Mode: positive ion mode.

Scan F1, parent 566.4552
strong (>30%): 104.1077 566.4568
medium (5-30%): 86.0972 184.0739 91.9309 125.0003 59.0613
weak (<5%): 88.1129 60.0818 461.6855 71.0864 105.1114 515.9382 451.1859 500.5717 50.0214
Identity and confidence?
Likely the lipid PC O-22:0 (C30H64NO6P, [M+H]+). Confidence 0.81. RT 554 s.

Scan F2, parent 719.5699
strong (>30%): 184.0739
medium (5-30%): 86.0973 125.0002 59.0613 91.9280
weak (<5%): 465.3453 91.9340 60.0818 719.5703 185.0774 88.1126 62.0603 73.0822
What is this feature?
Likely formula C39H79N2O7P ([M+H]+, ion C39H80N2O7P+). Confidence 0.85. RT 559 s.

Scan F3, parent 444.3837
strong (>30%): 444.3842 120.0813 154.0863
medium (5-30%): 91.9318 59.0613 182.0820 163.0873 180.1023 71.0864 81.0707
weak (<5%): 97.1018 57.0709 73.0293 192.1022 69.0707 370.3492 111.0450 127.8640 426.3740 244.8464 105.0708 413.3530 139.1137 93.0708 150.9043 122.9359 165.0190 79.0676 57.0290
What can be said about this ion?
Tentative composition C29H50NO2+. This ion alone may not settle the call. Confidence 0.85. RT 555 s.

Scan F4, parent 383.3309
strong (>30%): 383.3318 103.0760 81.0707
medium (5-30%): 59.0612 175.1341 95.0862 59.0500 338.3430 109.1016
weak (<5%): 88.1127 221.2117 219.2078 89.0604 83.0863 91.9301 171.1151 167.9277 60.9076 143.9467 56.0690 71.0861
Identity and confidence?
Composition C27H43O+; not identified further. This scan alone may not settle the call. RT 547 s.

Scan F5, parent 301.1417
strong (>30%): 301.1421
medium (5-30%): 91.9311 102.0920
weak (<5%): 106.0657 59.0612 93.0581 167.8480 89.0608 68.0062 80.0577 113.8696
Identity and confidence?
By mass alone: 106.0657 C7H8N+, 89.0608 C4H9O2+, 59.0612 C2H7N2+. RT 539 s.

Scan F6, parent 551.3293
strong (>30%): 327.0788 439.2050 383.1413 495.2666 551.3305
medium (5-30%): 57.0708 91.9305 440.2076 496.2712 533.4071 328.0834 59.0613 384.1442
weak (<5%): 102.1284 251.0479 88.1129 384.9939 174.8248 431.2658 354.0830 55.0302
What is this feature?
Precursor loses C4H8 to 495.2666. Tentatively bis(2,4-ditert-butylphenyl) phenyl phosphate, CC(C)(C)c1ccc(OP(=O)(Oc2ccccc2)Oc2ccc(C(C)(C)C)cc2C(C)(C)C)c(C(C)(C)C)c1 (C34H47O4P, [M+H]+). Likely class: Organic phosphoric acids and derivatives. Confidence 0.68. RT 552 s.
Ranked candidates for C34H47O4P [M+H]+: bis(2,4-ditert-butylphenyl) phenyl phosphate, CC(C)(C)c1ccc(OP(=O)(Oc2ccccc2)Oc2ccc(C(C)(C)C)cc2C(C)(C)C)c(C(C)(C)C)c1, p=0.68 | other, p=0.32

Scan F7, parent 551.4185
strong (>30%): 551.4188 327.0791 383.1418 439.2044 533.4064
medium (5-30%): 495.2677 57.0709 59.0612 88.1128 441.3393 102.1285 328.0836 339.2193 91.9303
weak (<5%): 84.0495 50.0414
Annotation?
By mass alone: 88.1128 C5H14N+, 59.0612 C2H7N2+, 57.0709 C4H9+. RT 550 s.

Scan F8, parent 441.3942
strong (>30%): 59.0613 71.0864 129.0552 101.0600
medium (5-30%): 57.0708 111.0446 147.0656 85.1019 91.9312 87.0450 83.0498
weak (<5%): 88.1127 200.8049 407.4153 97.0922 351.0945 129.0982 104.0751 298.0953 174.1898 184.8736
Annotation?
Likely formula C27H52O4 ([M+H]+, ion C27H53O4+). Confidence 0.89. RT 558 s.
Ranked candidates for C27H52O4 [M+H]+: CCCCCCCCCCCCCOC(=O)CCCCC(=O)OCCCCCCCC (in silico), p=0.14 | other, p=0.86

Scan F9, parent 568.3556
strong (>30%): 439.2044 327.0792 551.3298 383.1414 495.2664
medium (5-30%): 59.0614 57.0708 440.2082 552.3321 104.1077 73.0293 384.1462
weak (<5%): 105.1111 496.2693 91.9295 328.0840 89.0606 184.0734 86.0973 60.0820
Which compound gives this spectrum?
Precursor loses NH3 to 551.3298. Likely formula C34H47O4P ([M+NH4]+, ion C34H51NO4P+). Confidence 0.89. RT 554 s.
Ranked candidates for C34H47O4P [M+NH4]+: bis(2,4-ditert-butylphenyl) phenyl phosphate, CC(C)(C)c1ccc(OP(=O)(Oc2ccccc2)Oc2ccc(C(C)(C)C)cc2C(C)(C)C)c(C(C)(C)C)c1, p=0.44 | CC(C)(C)c1ccc(OP(=O)(Oc2ccc(C(C)(C)C)cc2)Oc2ccc(C(C)(C)C)cc2C(C)(C)C)cc1 (in silico), p=0.04 | other, p=0.52

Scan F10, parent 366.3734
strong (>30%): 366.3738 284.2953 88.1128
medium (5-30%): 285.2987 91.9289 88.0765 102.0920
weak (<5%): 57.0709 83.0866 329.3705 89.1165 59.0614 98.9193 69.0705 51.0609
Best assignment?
Likely formula C24H47NO ([M+H]+, ion C24H48NO+). Confidence 0.75. RT 550 s.
Ranked candidates for C24H47NO [M+H]+: N-cyclohexyloctadecanamide, CCCCCCCCCCCCCCCCCC(=O)NC1CCCCC1, p=0.30 | amylamine-C19:1, CCCCCCCCC=CCCCCCCCCC(=O)NCCCCC, p=0.04 | other, p=0.66

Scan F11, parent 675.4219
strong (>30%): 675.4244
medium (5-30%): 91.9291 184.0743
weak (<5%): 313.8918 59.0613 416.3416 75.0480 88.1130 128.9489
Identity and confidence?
By mass alone: 88.1130 C5H14N+, 59.0613 C2H7N2+. RT 547 s.

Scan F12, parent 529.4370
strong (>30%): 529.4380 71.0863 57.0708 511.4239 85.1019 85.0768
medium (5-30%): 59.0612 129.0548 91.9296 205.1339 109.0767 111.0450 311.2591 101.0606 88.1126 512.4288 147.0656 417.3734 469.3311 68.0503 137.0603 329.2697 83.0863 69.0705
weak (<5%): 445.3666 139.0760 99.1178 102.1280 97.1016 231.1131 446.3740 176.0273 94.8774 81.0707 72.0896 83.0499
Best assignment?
By mass alone: 85.1019 C6H13+, 71.0863 C5H11+, 57.0708 C4H9+. RT 547 s.

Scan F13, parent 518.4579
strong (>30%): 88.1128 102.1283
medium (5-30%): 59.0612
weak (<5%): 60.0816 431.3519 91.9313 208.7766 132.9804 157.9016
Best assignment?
By mass alone: 102.1283 C6H16N+, 88.1128 C5H14N+, 59.0612 C2H7N2+. RT 543 s.

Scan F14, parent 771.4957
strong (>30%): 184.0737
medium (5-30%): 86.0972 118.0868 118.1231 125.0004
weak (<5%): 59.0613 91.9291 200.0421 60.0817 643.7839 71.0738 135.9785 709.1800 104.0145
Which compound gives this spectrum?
By mass alone: 118.1231 C6H16NO+, 118.0868 C5H12NO2+, 86.0972 C5H12N+. RT 544 s.

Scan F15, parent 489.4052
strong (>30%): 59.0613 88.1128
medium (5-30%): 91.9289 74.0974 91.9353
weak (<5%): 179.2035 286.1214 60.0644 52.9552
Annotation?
By mass alone: 88.1128 C5H14N+, 74.0974 C4H12N+, 59.0613 C2H7N2+. Candidate ion formulas, none certain: C30H53N2O3+, score 0.64. Top candidate: [M+H]+ of C30H52N2O3. RT 544 s.

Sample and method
Organism: Homo sapiens
Acquired on: Q-Exactive
Preparation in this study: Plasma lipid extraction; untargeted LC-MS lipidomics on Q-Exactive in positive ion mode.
Clinical group: normal control
Material: plasma
Method: positive mode LC-MS, Q-Exactive
Data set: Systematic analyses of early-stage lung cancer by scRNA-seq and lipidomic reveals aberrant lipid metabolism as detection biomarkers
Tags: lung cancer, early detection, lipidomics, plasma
